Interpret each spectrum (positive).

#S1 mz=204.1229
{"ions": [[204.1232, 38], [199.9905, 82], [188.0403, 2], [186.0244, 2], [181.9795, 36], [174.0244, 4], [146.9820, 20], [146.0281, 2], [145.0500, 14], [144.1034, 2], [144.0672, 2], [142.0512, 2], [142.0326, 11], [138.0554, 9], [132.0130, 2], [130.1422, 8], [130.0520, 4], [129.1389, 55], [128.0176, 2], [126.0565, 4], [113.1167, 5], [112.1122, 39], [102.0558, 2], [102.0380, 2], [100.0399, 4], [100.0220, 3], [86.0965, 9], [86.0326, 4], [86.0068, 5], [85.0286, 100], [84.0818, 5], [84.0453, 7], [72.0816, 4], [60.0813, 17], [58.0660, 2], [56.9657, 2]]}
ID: Best ion formula, uncertain: C9H18NO4+. This scan alone may not settle the call. tR 0.8 min.

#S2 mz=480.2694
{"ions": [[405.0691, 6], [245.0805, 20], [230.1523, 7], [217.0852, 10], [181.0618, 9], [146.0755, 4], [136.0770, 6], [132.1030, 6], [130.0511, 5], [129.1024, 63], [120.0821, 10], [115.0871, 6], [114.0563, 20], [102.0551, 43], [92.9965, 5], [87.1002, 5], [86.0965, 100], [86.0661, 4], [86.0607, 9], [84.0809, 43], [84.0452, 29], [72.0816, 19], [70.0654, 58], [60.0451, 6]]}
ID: Tentative formulas, best first: C24H38N3O7+ 0.10. Fragments with one fitting formula: 132.1030 C6H14NO2+, 120.0821 C8H10N+, 115.0871 C5H11N2O+, 102.0551 C4H8NO2+, 86.0965 C5H12N+, 86.0607 C4H8NO+, 84.0809 C5H10N+, 84.0452 C4H6NO+, 72.0816 C4H10N+, 70.0654 C4H8N+, 60.0451 C2H6NO+. Possible markers: 86.0965 (leucine or isoleucine immonium), 84.0809 (lysine or pipecolate immonium), 84.0452 (glutamate or glutamine fragment). tR 2.3 min.

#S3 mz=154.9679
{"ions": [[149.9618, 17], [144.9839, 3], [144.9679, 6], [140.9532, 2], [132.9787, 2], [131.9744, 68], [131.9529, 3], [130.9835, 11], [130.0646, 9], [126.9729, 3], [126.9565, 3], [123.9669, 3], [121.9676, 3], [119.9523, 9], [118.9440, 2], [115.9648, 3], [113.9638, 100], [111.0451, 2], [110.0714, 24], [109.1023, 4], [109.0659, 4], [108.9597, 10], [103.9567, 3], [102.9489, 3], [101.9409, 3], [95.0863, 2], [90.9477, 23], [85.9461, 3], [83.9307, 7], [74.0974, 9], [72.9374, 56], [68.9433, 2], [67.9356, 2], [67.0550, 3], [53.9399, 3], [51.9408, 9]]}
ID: Likely inorganic or metal-containing ion. tR 1.2 min.

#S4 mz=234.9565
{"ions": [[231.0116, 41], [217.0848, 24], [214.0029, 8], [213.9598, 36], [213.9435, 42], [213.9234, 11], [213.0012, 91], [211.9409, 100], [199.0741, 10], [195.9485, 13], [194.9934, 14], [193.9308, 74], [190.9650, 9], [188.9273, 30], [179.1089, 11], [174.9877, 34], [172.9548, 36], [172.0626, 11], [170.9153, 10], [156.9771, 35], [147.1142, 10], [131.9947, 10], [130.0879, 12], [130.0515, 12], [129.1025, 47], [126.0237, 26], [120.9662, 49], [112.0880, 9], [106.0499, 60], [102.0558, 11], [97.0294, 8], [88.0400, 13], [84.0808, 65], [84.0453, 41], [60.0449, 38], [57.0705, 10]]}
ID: No annotation. tR 0.3 min.

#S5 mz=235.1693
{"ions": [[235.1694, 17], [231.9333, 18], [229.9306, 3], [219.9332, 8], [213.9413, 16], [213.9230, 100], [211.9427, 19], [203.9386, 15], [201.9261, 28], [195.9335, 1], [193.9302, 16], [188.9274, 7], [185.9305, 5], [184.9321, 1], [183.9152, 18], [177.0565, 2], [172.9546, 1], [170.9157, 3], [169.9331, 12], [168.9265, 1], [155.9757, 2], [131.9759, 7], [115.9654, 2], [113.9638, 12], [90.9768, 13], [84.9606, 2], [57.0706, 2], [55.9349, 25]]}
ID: Best ion formula, uncertain: C15H23O2+. The call may need more than this one scan. Some main peaks are unassigned, so the spectrum may be mixed. tR 0.1 min.

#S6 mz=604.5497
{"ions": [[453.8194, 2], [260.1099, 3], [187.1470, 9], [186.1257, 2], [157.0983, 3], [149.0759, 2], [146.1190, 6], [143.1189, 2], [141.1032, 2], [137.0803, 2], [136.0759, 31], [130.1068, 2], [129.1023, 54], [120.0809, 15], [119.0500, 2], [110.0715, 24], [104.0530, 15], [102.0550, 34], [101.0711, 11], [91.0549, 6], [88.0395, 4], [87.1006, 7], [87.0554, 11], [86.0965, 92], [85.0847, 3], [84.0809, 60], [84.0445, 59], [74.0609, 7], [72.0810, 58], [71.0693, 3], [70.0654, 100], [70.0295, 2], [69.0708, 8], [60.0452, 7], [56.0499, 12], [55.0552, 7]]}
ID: Tentative formulas, best first: C35H74NO6+ 0.34. Fragments with one fitting formula: 120.0809 C8H10N+, 102.0550 C4H8NO2+, 101.0711 C4H9N2O+, 91.0549 C7H7+, 87.0554 C3H7N2O+, 86.0965 C5H12N+, 84.0809 C5H10N+, 84.0445 C4H6NO+, 74.0609 C3H8NO+, 72.0810 C4H10N+, 70.0654 C4H8N+, 69.0708 C5H9+, 60.0452 C2H6NO+, 56.0499 C3H6N+, 55.0552 C4H7+. Possible markers: 86.0965 (leucine or isoleucine immonium), 84.0809 (lysine or pipecolate immonium), 84.0445 (glutamate or glutamine fragment). tR 3.1 min.

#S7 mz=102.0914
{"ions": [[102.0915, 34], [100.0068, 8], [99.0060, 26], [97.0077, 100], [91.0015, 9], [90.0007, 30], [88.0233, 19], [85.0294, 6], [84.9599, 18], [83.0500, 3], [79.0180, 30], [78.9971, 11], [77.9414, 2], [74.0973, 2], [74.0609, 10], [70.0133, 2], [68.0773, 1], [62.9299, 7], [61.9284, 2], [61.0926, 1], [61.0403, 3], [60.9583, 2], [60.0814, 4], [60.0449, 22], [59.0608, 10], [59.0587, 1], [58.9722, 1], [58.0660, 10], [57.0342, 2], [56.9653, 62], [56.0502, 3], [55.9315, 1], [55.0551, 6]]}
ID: Ion formula C5H12NO+; adduct and structure open. Some main peaks are unassigned, so the spectrum may be mixed. tR 0.1 min.

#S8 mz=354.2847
{"ions": [[309.9060, 5], [309.2313, 22], [308.9043, 11], [202.1474, 4], [176.8908, 4], [128.0501, 4], [123.0818, 9], [121.1031, 5], [117.0912, 43, "C6H13O2+"], [86.0972, 7], [66.0226, 3], [59.0496, 100, "C3H7O+"], [57.0854, 3]]}
ID: Best ion formula, uncertain: C17H40NO6+. The call may need more than this one scan. tR 2.9 min.

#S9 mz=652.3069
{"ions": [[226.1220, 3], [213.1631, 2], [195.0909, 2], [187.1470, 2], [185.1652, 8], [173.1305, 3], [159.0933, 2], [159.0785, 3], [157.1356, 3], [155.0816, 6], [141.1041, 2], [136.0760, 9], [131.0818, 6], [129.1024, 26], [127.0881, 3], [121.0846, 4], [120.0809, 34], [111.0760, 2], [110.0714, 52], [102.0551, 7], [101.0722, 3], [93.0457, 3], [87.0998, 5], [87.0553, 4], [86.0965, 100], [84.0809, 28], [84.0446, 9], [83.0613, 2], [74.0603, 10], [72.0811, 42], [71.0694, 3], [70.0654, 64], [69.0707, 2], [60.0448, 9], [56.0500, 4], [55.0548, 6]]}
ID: Fragments with one fitting formula: 120.0809 C8H10N+, 102.0551 C4H8NO2+, 86.0965 C5H12N+, 84.0809 C5H10N+, 84.0446 C4H6NO+, 74.0603 C3H8NO+, 72.0811 C4H10N+, 70.0654 C4H8N+, 60.0448 C2H6NO+, 55.0548 C4H7+. Possible markers: 120.0809 (phenylalanine immonium), 86.0965 (leucine or isoleucine immonium), 84.0809 (lysine or pipecolate immonium). tR 3.8 min.

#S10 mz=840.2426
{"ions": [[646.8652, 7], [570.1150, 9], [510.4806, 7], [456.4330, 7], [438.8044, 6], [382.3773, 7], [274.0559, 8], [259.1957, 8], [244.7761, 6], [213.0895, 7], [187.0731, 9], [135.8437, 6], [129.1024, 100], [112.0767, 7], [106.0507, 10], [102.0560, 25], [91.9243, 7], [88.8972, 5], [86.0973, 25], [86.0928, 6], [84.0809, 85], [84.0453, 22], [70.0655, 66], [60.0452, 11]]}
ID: Fragments with one fitting formula: 112.0767 C6H10NO+, 106.0507 C3H8NO3+, 102.0560 C4H8NO2+, 86.0973 C5H12N+, 84.0809 C5H10N+, 84.0453 C4H6NO+, 70.0655 C4H8N+, 60.0452 C2H6NO+. Possible markers: 86.0973 (leucine or isoleucine immonium), 84.0809 (lysine or pipecolate immonium), 84.0453 (glutamate or glutamine fragment). tR 2.5 min.

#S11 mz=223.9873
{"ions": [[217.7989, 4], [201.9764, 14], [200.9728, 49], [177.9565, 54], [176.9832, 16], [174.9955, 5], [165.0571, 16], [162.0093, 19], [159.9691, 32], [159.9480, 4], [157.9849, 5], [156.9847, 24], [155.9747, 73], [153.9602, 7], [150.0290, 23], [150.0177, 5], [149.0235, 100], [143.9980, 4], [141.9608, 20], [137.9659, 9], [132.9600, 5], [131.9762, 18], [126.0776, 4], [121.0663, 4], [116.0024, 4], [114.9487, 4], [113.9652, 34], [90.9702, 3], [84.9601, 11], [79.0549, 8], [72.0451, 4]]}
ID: Likely inorganic or metal-containing ion. tR 4.0 min.

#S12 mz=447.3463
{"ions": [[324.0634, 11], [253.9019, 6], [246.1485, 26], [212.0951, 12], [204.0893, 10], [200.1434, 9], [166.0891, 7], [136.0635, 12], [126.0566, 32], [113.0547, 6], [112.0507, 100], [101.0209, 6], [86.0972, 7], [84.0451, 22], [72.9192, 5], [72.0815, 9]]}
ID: Fragments with one fitting formula: 86.0972 C5H12N+, 84.0451 C4H6NO+, 72.0815 C4H10N+. Possible markers: 84.0451 (glutamate or glutamine fragment). tR 0.7 min.

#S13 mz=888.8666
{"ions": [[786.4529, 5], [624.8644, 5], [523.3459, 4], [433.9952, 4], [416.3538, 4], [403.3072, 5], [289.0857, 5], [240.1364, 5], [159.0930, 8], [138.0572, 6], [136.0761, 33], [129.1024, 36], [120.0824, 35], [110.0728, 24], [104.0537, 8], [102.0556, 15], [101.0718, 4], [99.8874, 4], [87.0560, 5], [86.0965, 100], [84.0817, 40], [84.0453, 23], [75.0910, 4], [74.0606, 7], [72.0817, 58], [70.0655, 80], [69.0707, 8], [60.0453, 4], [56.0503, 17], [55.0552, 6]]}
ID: Fragments with one fitting formula: 102.0556 C4H8NO2+, 87.0560 C3H7N2O+, 86.0965 C5H12N+, 84.0817 C5H10N+, 84.0453 C4H6NO+, 74.0606 C3H8NO+, 72.0817 C4H10N+, 70.0655 C4H8N+, 69.0707 C5H9+, 56.0503 C3H6N+, 55.0552 C4H7+. Possible markers: 86.0965 (leucine or isoleucine immonium), 84.0817 (lysine or pipecolate immonium), 84.0453 (glutamate or glutamine fragment). tR 4.6 min.

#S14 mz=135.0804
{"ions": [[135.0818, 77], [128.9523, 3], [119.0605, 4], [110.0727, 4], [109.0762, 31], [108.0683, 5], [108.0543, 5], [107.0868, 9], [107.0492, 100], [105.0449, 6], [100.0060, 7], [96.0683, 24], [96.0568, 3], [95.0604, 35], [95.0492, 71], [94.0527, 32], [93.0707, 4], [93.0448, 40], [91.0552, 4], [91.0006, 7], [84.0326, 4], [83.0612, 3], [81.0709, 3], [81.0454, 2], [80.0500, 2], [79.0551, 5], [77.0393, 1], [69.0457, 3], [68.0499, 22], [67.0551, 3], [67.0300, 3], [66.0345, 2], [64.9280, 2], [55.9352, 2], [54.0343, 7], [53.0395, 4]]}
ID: Ion formula C9H11O+; adduct and structure open. tR 5.6 min.

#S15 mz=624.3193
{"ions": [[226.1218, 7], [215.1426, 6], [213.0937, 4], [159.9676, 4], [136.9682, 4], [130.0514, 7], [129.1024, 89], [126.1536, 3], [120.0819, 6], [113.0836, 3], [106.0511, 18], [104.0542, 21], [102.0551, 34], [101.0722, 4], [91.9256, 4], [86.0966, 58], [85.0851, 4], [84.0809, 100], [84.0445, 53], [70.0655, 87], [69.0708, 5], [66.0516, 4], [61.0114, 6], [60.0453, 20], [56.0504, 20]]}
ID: Fragments with one fitting formula: 120.0819 C8H10N+, 102.0551 C4H8NO2+, 86.0966 C5H12N+, 84.0809 C5H10N+, 84.0445 C4H6NO+, 70.0655 C4H8N+, 69.0708 C5H9+, 60.0453 C2H6NO+, 56.0504 C3H6N+. Possible markers: 86.0966 (leucine or isoleucine immonium), 84.0809 (lysine or pipecolate immonium), 84.0445 (glutamate or glutamine fragment). tR 2.3 min.

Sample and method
Species: Mus musculus
Instrument: Q-Exactive
Study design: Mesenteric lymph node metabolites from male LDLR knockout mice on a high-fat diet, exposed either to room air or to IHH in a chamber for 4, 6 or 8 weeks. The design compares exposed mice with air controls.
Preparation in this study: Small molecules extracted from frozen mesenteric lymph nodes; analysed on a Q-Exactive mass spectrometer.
Medium: high-fat diet
Genotype: LDLR knockout
Material: mesenteric lymph node
Data set: Mouse Mesenteric Lymph Node Metabolites
Tags: Mouse, Lymph Node
Accession: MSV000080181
